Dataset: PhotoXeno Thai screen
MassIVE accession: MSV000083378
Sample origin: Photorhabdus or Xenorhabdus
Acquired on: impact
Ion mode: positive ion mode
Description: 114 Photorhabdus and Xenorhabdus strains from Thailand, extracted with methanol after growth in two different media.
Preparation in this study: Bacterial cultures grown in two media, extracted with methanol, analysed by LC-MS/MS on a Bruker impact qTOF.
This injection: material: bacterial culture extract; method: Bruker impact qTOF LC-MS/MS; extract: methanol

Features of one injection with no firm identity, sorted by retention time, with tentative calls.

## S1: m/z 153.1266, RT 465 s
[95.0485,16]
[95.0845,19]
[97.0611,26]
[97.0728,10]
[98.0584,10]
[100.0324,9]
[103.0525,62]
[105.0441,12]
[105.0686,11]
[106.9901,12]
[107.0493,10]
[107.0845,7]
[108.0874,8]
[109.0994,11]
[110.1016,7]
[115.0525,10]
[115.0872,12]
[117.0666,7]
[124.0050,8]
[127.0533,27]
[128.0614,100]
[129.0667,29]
Tentative composition C10H17O+. Some main peaks are unassigned, so the spectrum may be mixed.

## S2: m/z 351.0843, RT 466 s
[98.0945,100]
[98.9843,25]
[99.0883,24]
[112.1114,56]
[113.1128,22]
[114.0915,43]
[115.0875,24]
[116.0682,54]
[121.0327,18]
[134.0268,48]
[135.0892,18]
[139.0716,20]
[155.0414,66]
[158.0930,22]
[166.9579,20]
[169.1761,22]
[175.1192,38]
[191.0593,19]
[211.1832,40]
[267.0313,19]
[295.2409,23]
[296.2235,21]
Tentative composition C18H16NaO6+. Another ion of the same compound would help confirm this. Some main peaks are unassigned, so the spectrum may be mixed.

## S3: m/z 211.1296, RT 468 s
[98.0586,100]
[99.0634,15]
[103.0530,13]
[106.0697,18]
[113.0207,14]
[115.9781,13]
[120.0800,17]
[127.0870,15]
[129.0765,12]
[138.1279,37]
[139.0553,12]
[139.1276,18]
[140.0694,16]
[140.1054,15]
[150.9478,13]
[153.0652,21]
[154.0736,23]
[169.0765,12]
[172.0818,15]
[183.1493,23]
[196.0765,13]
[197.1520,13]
Fragments with one fitting formula: 138.1279 C9H16N+. Formula: undetermined. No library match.

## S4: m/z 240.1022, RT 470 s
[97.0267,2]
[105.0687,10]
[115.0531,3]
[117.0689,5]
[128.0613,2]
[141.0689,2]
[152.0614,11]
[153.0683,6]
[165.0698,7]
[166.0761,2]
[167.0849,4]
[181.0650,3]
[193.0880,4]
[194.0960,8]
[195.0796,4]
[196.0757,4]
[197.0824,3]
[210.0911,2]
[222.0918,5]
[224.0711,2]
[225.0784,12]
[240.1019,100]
Tentative composition C15H14NO2+. A better scan would help confirm this. Estimated probability 0.71.
Assigned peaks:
- 97.0267: C5H5O2+
- 105.0687: C8H9+
- 115.0531: C9H7+
- 117.0689: C9H9+
- 141.0689: C11H9+ (C4H5NO2 lost)
- 153.0683: C12H9+ (C3H5NO2 lost)
- 165.0698: C13H9+ (C2H5NO2 lost)
- 167.0849: C13H11+ (C2H3NO2 lost)
- 181.0650: C13H9O+ (C2H5NO lost)
- 194.0960: C14H12N+ (CH2O2 lost)
- 195.0796: C14H11O+ (CH3NO lost)
- 196.0757: C13H10NO+ (C2H4O lost)
- 210.0911: C14H12NO+ (CH2O lost)
- 222.0918: C15H12NO+ (H2O lost)
- 224.0711: C14H10NO2+ (CH4 lost)
- 240.1019: C15H14NO2+ precursor

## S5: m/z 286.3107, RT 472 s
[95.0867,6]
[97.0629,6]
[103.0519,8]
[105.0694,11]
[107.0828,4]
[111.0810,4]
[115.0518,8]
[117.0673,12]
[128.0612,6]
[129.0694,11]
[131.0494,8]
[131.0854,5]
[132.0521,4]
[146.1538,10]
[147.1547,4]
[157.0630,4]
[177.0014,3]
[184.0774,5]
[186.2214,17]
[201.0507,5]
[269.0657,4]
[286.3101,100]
Fragments with one fitting formula: 146.1538 C8H20NO+. Tentative formulas, best first: C18H40NO+ (score 0.27, explains 76%). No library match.

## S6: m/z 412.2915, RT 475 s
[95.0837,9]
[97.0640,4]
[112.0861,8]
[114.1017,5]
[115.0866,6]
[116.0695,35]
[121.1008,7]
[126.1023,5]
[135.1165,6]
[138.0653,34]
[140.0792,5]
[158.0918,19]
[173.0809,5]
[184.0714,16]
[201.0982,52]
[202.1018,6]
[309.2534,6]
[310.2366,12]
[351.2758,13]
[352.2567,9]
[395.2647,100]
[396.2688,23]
Losses from the precursor: NH3 to 395.2647. Fragments with one fitting formula: 135.1165 C10H15+, 116.0695 C5H10NO2+, 115.0866 C5H11N2O+. Tentative formulas, best first: C20H38N5O4+ (score 0.32, explains 97%). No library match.

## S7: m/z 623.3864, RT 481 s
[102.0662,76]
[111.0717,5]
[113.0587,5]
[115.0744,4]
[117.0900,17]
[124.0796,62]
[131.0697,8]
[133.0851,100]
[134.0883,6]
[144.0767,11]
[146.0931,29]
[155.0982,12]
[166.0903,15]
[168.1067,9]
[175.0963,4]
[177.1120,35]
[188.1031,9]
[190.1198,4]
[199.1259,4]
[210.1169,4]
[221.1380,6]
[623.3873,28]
Tentative composition C34H56KN4O4+. Another ion of the same compound would help confirm this. Estimated probability 0.75.
Assigned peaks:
- 102.0662: C3H8N3O+
- 113.0587: C6H9O2+
- 115.0744: C6H11O2+
- 117.0900: C6H13O2+
- 131.0697: C6H11O3+
- 144.0767: C5H10N3O2+
- 623.3873: C34H56KN4O4+ precursor

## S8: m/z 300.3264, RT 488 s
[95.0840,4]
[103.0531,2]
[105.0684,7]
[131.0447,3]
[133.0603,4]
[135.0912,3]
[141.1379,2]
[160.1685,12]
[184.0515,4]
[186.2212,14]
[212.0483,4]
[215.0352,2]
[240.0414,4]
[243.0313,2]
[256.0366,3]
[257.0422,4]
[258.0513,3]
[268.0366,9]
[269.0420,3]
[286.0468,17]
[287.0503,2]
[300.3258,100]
Fragments with one fitting formula: 160.1685 C9H22NO+. Formula: undetermined. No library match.

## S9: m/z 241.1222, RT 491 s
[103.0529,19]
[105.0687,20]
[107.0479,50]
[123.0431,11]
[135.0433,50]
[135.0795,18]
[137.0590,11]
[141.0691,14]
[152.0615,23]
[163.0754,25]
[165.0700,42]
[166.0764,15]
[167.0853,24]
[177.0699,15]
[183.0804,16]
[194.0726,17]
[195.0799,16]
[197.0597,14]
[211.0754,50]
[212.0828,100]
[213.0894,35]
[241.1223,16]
Tentative composition C16H17O2+. Possibly formed in the source. Estimated probability 0.71.
Assigned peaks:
- 103.0529: C8H7+
- 105.0687: C8H9+
- 107.0479: C7H7O+
- 123.0431: C7H7O2+
- 135.0433: C8H7O2+
- 135.0795: C9H11O+
- 137.0590: C8H9O2+
- 141.0691: C11H9+
- 163.0754: C10H11O2+ (C6H6 lost)
- 165.0700: C13H9+ (C3H8O2 lost)
- 167.0853: C13H11+ (C3H6O2 lost)
- 177.0699: C14H9+ (C2H8O2 lost)
- 183.0804: C13H11O+ (C3H6O lost)
- 195.0799: C14H11O+ (C2H6O lost)
- 197.0597: C13H9O2+ (C3H8 lost)
- 211.0754: C14H11O2+ (C2H6 lost)
- 213.0894: C14H13O2+ (C2H4 lost)
- 241.1223: C16H17O2+ precursor

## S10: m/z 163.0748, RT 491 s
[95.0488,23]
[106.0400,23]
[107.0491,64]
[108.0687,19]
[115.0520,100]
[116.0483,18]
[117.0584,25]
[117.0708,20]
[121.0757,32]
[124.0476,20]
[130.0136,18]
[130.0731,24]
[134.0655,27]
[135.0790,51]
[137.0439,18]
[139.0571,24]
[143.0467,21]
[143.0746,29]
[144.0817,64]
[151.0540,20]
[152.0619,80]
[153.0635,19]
Likely formula C10H10O2 ([M+H]+, ion C10H11O2+). Some main peaks are unassigned, so the spectrum may be mixed.

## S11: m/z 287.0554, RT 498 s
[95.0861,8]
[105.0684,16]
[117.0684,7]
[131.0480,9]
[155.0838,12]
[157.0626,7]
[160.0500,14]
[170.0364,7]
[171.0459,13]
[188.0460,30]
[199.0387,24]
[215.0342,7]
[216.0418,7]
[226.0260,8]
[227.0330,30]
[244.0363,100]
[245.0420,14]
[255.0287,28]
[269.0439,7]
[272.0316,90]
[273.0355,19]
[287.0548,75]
Losses from the precursor: CH4O to 255.0287, C2H4O2 to 227.0330. Tentative formulas, best first: C15H11O6+ (score 0.79, explains 96%). Top candidate: [M+H]+ of C15H10O6. If C15H11O6+: assigned ions: 269.0439 C15H9O5+, 227.0330 C13H7O4+, 215.0342 C12H7O4+, 199.0387 C12H7O3+, 157.0626 C11H9O+, 155.0838 C12H11+, 131.0480 C9H7O+. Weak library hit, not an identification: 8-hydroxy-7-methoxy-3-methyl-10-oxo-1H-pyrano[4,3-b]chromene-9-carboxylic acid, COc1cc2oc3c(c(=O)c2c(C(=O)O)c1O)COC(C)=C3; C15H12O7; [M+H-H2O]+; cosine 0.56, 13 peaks.

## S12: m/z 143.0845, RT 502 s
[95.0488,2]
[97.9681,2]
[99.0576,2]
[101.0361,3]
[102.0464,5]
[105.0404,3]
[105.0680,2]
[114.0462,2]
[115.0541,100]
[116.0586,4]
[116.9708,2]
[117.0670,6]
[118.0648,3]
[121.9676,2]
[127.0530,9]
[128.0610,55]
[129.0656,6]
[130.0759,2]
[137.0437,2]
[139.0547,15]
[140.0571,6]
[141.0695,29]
The ion is C11H11+. A better scan would help confirm this. Estimated probability 0.93.
Assigned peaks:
- 115.0541: C9H7+ (C2H4 lost)
- 127.0530: C10H7+ (CH4 lost)

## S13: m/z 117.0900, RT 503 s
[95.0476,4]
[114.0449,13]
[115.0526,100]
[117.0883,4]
Tentative composition C6H13O2+. Some main peaks are unassigned, so the spectrum may be mixed.

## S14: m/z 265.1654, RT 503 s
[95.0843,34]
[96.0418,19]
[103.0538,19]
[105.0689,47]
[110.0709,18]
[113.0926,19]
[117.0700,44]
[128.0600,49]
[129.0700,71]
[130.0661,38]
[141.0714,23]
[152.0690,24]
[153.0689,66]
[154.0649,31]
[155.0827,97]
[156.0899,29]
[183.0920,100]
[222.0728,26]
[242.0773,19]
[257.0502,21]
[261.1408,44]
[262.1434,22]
Tentative formulas, best first: C18H21N2+ (score 0.16, explains 64%). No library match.

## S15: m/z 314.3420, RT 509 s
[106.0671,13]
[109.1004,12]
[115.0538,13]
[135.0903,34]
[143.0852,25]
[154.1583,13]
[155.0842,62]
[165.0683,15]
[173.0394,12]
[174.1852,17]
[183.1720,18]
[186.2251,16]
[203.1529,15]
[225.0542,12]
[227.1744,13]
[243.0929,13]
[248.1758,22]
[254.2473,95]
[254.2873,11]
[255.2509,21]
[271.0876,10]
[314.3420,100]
Fragments with one fitting formula: 174.1852 C10H24NO+. Formula: undetermined. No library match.

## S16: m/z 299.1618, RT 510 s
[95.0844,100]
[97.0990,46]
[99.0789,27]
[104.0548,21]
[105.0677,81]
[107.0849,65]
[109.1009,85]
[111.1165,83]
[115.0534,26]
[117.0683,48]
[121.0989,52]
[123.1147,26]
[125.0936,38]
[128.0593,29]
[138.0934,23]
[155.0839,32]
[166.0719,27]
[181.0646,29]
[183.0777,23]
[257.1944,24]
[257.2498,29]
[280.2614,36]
Tentative composition C19H23O3+. Estimated probability 0.75.
Assigned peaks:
- 95.0844: C7H11+
- 97.0990: C7H13+
- 99.0789: C6H11O+
- 105.0677: C8H9+
- 107.0849: C8H11+
- 109.1009: C8H13+
- 111.1165: C8H15+
- 115.0534: C9H7+
- 117.0683: C9H9+
- 121.0989: C9H13+
- 123.1147: C9H15+
- 125.0936: C8H13O+
- 155.0839: C12H11+
- 181.0646: C13H9O+
- 183.0777: C13H11O+

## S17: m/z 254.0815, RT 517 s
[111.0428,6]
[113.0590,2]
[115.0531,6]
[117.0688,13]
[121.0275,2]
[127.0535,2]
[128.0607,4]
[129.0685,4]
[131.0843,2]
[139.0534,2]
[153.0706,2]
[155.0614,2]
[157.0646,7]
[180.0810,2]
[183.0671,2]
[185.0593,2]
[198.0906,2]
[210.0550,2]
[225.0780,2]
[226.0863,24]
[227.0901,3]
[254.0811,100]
Tentative composition C15H12NO3+. A better scan would help confirm this. Estimated probability 0.90.
Assigned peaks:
- 111.0428: C6H7O2+
- 115.0531: C9H7+
- 117.0688: C9H9+
- 121.0275: C7H5O2+
- 127.0535: C10H7+
- 129.0685: C10H9+
- 139.0534: C11H7+
- 153.0706: C12H9+
- 157.0646: C11H9O+ (C4H3NO2 lost)
- 180.0810: C13H10N+ (C2H2O3 lost)
- 185.0593: C12H9O2+ (C3H3NO lost)
- 198.0906: C13H12NO+ (C2O2 lost)
- 210.0550: C13H8NO2+ (C2H4O lost)
- 226.0863: C14H12NO2+ (CO lost)
- 254.0811: C15H12NO3+ precursor

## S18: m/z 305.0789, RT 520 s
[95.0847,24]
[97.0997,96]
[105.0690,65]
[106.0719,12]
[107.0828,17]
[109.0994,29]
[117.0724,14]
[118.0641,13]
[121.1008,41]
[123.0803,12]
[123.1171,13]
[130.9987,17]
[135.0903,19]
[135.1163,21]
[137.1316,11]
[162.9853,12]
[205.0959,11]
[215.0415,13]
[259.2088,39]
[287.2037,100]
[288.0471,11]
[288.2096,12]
Fragments with one fitting formula: 123.1171 C9H15+, 97.0997 C7H13+. Formula: undetermined. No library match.

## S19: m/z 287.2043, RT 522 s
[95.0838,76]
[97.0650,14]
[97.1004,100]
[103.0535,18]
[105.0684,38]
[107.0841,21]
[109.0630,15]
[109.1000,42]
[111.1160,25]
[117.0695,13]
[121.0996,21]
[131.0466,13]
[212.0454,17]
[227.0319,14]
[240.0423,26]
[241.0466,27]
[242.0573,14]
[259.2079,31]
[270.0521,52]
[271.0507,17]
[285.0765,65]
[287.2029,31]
Losses from the precursor: CO to 259.2079. Fragments with one fitting formula: 111.1160 C8H15+, 97.1004 C7H13+. Formula: undetermined. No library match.

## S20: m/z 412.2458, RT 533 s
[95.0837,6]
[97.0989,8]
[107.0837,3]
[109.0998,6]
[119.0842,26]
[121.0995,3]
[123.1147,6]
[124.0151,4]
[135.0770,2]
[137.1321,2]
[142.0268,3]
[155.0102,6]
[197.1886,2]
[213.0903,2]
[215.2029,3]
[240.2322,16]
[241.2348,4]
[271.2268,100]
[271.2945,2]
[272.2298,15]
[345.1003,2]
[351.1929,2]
Tentatively the lipid LPE 13:0 (C18H38NO7P, [M+H]+). Estimated probability 0.50.
Assigned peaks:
- 95.0837: C7H11+
- 97.0989: C7H13+
- 109.0998: C8H13+
- 119.0842: C9H11+
- 123.1147: C9H15+
- 240.2322: C15H30NO+
- 271.2268: C16H31O3+

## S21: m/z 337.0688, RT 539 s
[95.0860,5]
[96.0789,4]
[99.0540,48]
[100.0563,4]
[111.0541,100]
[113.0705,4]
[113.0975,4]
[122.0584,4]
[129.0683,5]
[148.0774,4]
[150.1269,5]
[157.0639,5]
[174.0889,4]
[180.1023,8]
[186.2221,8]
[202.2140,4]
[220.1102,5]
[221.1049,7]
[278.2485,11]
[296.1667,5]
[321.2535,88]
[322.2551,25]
Tentative composition C17H14NaO6+. Another ion of the same compound would help confirm this. Some main peaks are unassigned, so the spectrum may be mixed.

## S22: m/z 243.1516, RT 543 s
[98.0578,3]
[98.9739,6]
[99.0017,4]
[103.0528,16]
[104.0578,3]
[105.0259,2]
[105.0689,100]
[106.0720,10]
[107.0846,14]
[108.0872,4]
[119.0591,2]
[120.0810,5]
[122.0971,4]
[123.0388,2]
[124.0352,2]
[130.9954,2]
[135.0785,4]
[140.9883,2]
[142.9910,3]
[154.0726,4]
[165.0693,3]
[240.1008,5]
Tentative formulas, best first: C12H23N2OS+ (score 0.20, explains 58%). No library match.
